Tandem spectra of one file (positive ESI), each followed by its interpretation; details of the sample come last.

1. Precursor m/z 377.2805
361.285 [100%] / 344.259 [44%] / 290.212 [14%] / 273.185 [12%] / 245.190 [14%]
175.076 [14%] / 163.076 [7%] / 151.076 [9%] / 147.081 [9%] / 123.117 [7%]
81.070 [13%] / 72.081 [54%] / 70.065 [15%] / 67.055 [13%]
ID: Ion formula C22H37N2O3+; adduct and structure open. (p = 0.92). Retention 3.9 min.
Annotated peaks: m/z 67.055 C5H7+; m/z 70.065 C4H8N+; m/z 72.081 C4H10N+; m/z 81.070 C6H9+; m/z 123.117 C9H15+; m/z 147.081 C10H11O+; m/z 151.076 C9H11O2+; m/z 163.076 C10H11O2+; m/z 175.076 C11H11O2+; m/z 245.190 C17H25O+; m/z 273.185 C18H25O2+; m/z 290.212 C18H28NO2+ (loss of C4H9NO)

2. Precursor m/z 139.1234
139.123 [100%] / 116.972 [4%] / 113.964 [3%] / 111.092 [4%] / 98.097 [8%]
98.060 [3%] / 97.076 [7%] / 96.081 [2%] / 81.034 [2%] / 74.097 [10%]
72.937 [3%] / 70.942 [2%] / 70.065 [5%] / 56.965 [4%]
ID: Tentative composition C8H15N2+. A better scan would help confirm this. (p = 0.87). Retention 3.9 min.
Annotated peaks: m/z 70.065 C4H8N+ (loss of C4H7N); m/z 74.097 C4H12N+ (loss of C4H3N); m/z 96.081 C6H10N+ (loss of C2H5N); m/z 97.076 C5H9N2+ (loss of C3H6); m/z 98.097 C6H12N+ (loss of C2H3N); m/z 111.092 C6H11N2+ (loss of C2H4); m/z 139.123 C8H15N2+ precursor

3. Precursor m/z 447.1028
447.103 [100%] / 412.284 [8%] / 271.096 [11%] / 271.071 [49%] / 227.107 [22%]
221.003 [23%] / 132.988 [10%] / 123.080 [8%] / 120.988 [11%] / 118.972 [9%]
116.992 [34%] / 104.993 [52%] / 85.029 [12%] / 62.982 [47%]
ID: Neutral losses: C6H8O6 to 271.071. Small ions: 85.029 C4H5O2+. Retention 3.9 min.

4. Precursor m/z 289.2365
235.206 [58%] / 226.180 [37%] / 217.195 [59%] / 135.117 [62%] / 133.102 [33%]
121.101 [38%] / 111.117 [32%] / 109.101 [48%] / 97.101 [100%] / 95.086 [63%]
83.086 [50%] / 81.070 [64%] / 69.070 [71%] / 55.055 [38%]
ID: Ion C16H33O4+, likely [M+H]+ of C16H32O4; structure open. Likely class: Fatty Acyls. (p = 0.99). Retention 4.0 min.
Annotated peaks: m/z 55.055 C4H7+; m/z 69.070 C5H9+; m/z 81.070 C6H9+; m/z 83.086 C6H11+; m/z 95.086 C7H11+; m/z 97.101 C7H13+; m/z 109.101 C8H13+; m/z 111.117 C8H15+; m/z 121.101 C9H13+; m/z 133.102 C10H13+; m/z 135.117 C10H15+; m/z 217.195 C16H25+ (loss of H8O4); m/z 235.206 C16H27O+ (loss of 3 H2O)
Possible structures for C16H32O4 [M+H]+ (probability): 13% 10,16-dihydroxyhexadecanoic acid, O=C(O)CCCCCCCCC(O)CCCCCCO; 5% 9,16-dihydroxy-palmitic acid, O=C(O)CCCCCCCC(O)CCCCCCCO; 3% 11,16-dihydroxyhexadecanoic acid, O=C(O)CCCCCCCCCC(O)CCCCCO; 79% none of these

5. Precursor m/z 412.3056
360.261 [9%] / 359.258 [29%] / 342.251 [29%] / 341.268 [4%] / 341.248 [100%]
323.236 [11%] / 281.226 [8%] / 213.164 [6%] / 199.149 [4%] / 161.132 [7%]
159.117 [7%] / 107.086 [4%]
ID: [M+NH4]+ of C23H38O5; best candidate, uncertain: Norcholic acid, CC(CC(=O)O)C1CCC2C3C(O)CC4CC(O)CCC4(C)C3CC(O)C12C. Likely class: Steroids and steroid derivatives. (p = 0.53). Retention 4.0 min.
Annotated peaks: m/z 107.086 C8H11+; m/z 159.117 C12H15+; m/z 161.132 C12H17+; m/z 199.149 C15H19+; m/z 213.164 C16H21+; m/z 281.226 C21H29+; m/z 323.236 C23H31O+ (loss of H11NO4); m/z 341.248 C23H33O2+ (loss of H9NO3); m/z 341.268 C20H37O4+ (loss of C3H5NO); m/z 359.258 C23H35O3+ (loss of 2 H2O + NH3)
Possible structures for C23H38O5 [M+NH4]+ (probability): 53% Norcholic acid, CC(CC(=O)O)C1CCC2C3C(O)CC4CC(O)CCC4(C)C3CC(O)C12C; 8% CC(CCC(=O)O)C1CCC2C1C(O)CC1C2C(O)CC2CC(O)CCC21C; 5% CC(CCC(=O)O)C1CCC2C3C(O)CC4CC(O)CCC4C3CC(O)C12C; 4% Noravicholic acid, CC(CC(=O)O)C1C(O)CC2C3C(O)CC4CC(O)CCC4(C)C3CCC21C; 4% CC(CCC(=O)O)C1C(O)CC2C1CCC1C2C(O)CC2CC(O)CCC21C; 26% none of these

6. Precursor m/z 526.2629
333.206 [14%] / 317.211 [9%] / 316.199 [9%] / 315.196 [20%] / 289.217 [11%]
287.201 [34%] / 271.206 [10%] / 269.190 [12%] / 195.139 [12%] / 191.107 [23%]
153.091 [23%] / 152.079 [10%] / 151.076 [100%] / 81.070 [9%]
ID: Tentative composition C26H40NO10+. (p = 0.53). Retention 4.0 min.
Annotated peaks: m/z 81.070 C6H9+; m/z 151.076 C9H11O2+; m/z 153.091 C9H13O2+; m/z 191.107 C12H15O2+; m/z 195.139 C12H19O2+; m/z 269.190 C19H25O+; m/z 271.206 C19H27O+; m/z 287.201 C19H27O2+; m/z 289.217 C19H29O2+; m/z 315.196 C20H27O3+; m/z 317.211 C20H29O3+; m/z 333.206 C20H29O4+

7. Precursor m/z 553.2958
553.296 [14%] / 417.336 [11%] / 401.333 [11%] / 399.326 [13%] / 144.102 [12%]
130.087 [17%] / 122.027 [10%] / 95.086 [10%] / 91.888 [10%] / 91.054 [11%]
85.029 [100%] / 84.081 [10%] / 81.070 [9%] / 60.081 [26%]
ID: Ranked ion formulas (unconfirmed): C28H45N2O7S+ 0.13. Small ions: 144.102 C7H14NO2+, 130.087 C6H12NO2+, 95.086 C7H11+, 91.054 C7H7+, 85.029 C4H5O2+, 84.081 C5H10N+, 81.070 C6H9+, 60.081 C3H10N+. Commonly read as 85.029 (the acylcarnitine marker), though other structures fit. Retention 4.0 min.

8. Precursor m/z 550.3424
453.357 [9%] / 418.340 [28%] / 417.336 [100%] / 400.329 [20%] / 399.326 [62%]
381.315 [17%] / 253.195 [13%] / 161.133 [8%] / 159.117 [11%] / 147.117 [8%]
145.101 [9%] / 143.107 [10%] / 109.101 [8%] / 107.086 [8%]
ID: Ion formula C27H52NO8S+; adduct and structure open. Retention 4.0 min.

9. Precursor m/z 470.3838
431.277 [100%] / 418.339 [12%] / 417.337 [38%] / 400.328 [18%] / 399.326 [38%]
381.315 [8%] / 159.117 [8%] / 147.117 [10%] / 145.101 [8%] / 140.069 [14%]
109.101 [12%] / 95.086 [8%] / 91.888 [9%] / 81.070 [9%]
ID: Ion formula C27H52NO5+; adduct and structure open. A better scan would help confirm this. Much of the strong signal is not assigned to this ion. Retention 4.1 min.

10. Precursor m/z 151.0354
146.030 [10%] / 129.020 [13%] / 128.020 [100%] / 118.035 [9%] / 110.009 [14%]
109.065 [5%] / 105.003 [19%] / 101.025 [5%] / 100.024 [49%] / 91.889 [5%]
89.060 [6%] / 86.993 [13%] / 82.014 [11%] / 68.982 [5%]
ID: Probably not a sample metabolite as such: magnesium adduct ion, MgC5H7N2O2+. (p = 0.79). Retention 4.1 min.

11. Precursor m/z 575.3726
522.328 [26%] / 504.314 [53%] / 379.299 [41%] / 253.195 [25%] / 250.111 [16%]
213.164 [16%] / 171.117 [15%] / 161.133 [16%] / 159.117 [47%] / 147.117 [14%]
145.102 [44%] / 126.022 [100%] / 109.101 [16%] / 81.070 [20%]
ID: Tentatively CC(CCCC(C)C1CCC2C3C(O)CC4CC(O)CCC4(C)C3CC(O)C12C)C(=O)NCCS(=O)(=O)O or a related isomer (C29H51NO7S, [M+NH4]+). Likely class: Steroids and steroid derivatives. (p = 0.52). Retention 4.1 min.
Annotated peaks: m/z 81.070 C6H9+; m/z 109.101 C8H13+; m/z 126.022 C2H8NO3S+; m/z 145.102 C11H13+; m/z 147.117 C11H15+; m/z 159.117 C12H15+; m/z 161.133 C12H17+; m/z 171.117 C13H15+; m/z 213.164 C16H21+; m/z 250.111 C10H20NO4S+; m/z 253.195 C19H25+; m/z 504.314 C29H46NO4S+ (loss of H9NO3); m/z 522.328 C29H48NO5S+ (loss of 2 H2O + NH3)
Possible structures for C29H51NO7S [M+NH4]+ (probability): 27% CC(CCCC(C)C1CCC2C3C(O)CC4CC(O)CCC4(C)C3CC(O)C12C)C(=O)NCCS(=O)(=O)O; 3% CC(CCCC(C)C1CCC2C3C(O)CC4CC(O)CC(O)C4(C)C3CCC12C)C(=O)NCCS(=O)(=O)O; 70% none of these

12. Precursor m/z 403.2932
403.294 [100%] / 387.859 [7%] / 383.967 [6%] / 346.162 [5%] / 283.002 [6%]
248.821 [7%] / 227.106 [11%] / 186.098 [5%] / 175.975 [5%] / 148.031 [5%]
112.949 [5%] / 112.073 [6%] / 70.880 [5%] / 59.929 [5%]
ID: Ion formula C22H40N2NaO3+; adduct and structure open. This ion alone may not settle the call. Retention 4.1 min.

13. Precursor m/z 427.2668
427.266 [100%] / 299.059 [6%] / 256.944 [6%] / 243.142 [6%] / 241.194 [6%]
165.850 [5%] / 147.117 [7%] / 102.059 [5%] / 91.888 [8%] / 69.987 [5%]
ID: Ion formula C21H40NaO7+; adduct and structure open. This ion alone may not settle the call. Retention 4.1 min.

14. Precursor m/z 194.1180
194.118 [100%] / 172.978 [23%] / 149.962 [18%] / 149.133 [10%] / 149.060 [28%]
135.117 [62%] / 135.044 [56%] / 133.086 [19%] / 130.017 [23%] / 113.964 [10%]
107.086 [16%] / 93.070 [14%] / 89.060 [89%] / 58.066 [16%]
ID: Ion C11H16NO2+, likely [M+H]+ of C11H15NO2; structure open. A better scan would help confirm this. (p = 0.75). Retention 4.2 min.
Annotated peaks: m/z 58.066 C3H8N+; m/z 93.070 C7H9+; m/z 107.086 C8H11+ (loss of C3H5NO2); m/z 135.044 C8H7O2+ (loss of C3H9N); m/z 135.117 C10H15+ (loss of CHNO2); m/z 149.060 C9H9O2+ (loss of C2H7N); m/z 194.118 C11H16NO2+ precursor

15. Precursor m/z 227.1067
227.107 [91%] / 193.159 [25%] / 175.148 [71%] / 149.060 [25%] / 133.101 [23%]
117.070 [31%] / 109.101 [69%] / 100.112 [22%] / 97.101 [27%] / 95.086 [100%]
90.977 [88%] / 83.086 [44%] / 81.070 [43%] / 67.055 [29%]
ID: Ion formula C15H15O2+; adduct and structure open. Retention 4.2 min.

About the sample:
Species: Mus musculus
MS platform: Q Exactive
Material: feces
Title: Mono-Colonized GF Reporter Mice
